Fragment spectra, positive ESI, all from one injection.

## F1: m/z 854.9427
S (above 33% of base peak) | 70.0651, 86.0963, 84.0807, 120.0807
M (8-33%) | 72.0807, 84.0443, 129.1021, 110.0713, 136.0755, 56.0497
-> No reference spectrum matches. No confident formula. By mass alone: 136.0755 C8H10NO+, 110.0713 C5H8N3+, 86.0963 C5H12N+, 84.0807 C5H10N+, 84.0443 C4H6NO+, 72.0807 C4H10N+, 70.0651 C4H8N+, 56.0497 C3H6N+. Eluted at 322 s.

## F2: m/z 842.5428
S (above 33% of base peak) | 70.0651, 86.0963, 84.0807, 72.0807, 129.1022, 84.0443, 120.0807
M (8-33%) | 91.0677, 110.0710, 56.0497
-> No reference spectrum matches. No confident formula. By mass alone: 110.0710 C5H8N3+, 86.0963 C5H12N+, 84.0807 C5H10N+, 84.0443 C4H6NO+, 72.0807 C4H10N+, 70.0651 C4H8N+, 56.0497 C3H6N+. Eluted at 321 s.

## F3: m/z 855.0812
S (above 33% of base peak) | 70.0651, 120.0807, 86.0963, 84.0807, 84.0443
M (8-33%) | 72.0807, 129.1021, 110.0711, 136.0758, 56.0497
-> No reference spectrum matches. No confident formula. By mass alone: 136.0758 C8H10NO+, 110.0711 C5H8N3+, 86.0963 C5H12N+, 84.0807 C5H10N+, 84.0443 C4H6NO+, 72.0807 C4H10N+, 70.0651 C4H8N+, 56.0497 C3H6N+. Eluted at 322 s.

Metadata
Sample origin: Mus musculus
MS platform: Q Exactive
Sample: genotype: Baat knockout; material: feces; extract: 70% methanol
Data set: BAAT knockout mouse metabolome
Keywords: Mouse, bile acid, BAAT
Repository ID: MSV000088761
